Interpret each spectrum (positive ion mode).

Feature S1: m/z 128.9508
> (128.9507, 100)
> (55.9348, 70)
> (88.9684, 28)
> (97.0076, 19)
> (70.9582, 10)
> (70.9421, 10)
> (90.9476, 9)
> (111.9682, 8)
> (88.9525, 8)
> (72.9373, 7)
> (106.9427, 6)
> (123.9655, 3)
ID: Likely inorganic or metal-containing ion. Elutes at 0.0 min.

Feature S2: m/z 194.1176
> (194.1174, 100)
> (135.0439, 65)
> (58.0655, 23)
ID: Tentative composition C11H16NO2+. Elutes at 0.0 min.
Possible structures for C11H16NO2 [M]+ (probability): (3-carboxyphenyl)methyl-trimethylazanium, C[N+](C)(C)Cc1cccc(C(=O)O)c1 (0.28) | (4-carboxyphenyl)methyl-trimethylazanium, C[N+](C)(C)Cc1ccc(C(=O)O)cc1 (0.05) | none of these (0.67)
Peaks: 194.1174 = C11H16NO2+ precursor | 135.0439 = C8H7O2+ | 58.0655 = C3H8N+

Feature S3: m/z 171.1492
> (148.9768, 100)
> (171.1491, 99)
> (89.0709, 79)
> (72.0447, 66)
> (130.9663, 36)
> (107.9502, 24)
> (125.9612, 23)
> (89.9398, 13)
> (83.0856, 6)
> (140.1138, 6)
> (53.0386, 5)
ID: Tentative composition C9H19N2O+. Elutes at 0.1 min.

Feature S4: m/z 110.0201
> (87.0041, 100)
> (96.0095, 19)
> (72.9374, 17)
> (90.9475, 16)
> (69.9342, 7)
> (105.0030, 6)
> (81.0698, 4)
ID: Reads as magnesium adduct ion (MgC2H4N3O+). Elutes at 0.1 min.

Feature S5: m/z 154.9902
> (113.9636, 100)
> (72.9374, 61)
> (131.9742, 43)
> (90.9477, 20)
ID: Likely inorganic or metal-containing ion. Elutes at 0.1 min.

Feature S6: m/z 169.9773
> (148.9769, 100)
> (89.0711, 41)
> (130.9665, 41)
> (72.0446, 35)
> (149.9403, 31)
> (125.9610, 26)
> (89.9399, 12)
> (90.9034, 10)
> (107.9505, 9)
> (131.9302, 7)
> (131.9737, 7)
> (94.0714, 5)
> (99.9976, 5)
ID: Likely inorganic or metal-containing ion. Elutes at 0.1 min.

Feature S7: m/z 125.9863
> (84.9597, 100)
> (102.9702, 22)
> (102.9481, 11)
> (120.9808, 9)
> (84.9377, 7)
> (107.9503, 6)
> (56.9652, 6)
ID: Likely inorganic or metal-containing ion. Elutes at 0.1 min.

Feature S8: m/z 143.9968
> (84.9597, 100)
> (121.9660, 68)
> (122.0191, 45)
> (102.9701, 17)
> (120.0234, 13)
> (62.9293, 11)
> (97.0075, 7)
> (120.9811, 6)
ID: Likely inorganic or metal-containing ion. A better scan would help confirm this. Elutes at 0.1 min.

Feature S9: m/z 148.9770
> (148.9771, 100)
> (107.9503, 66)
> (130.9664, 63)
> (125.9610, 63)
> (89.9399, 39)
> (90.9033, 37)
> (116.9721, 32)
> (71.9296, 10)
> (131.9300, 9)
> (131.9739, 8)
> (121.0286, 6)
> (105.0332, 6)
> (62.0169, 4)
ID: Likely inorganic or metal-containing ion. Elutes at 0.1 min.

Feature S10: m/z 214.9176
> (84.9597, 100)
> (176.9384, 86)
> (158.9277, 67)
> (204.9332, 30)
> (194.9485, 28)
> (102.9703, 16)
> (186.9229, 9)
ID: Likely inorganic or metal-containing ion. Elutes at 0.2 min.

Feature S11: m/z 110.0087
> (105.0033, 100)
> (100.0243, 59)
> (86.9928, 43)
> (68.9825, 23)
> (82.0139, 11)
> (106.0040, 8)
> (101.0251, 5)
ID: Reads as magnesium adduct ion (MgC3H4NO2+). Elutes at 0.2 min.

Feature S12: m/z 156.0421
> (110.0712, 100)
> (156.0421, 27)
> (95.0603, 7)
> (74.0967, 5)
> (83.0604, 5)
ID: No confident match or formula. Elutes at 0.2 min.

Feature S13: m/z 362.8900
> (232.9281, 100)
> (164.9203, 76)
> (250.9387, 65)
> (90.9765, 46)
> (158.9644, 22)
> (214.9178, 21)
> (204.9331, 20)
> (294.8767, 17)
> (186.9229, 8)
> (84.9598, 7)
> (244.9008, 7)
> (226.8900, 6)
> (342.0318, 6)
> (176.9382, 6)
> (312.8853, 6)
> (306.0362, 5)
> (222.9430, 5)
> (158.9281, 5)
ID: Likely inorganic or metal-containing ion. Elutes at 0.2 min.

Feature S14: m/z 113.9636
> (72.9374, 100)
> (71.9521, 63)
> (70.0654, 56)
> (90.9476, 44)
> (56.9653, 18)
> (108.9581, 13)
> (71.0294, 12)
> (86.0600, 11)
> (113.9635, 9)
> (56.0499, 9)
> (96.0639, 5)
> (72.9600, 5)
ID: Reads as iron adduct ion (FeC2H4NO+). Elutes at 0.2 min.

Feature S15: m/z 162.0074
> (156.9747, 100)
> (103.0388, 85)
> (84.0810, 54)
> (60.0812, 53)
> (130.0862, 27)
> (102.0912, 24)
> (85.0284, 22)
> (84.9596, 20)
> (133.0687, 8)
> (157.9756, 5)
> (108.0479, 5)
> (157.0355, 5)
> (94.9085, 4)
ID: Likely inorganic or metal-containing ion. A better scan would help confirm this. Elutes at 0.2 min.

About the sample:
Source: Mus musculus
Acquired on: Q Exactive
Time: day 64
Material: blood plasma
Strain: C57BL/6N
Social defeat: no (home cage control)
Latitude and longitude as deposited: 40.10 N, 107.25 W
Setting: chronic disruption of rhythms
Treatment: vehicle (borate-buffered saline)
Method: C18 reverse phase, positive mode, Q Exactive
Study: ONR Primary - plasma
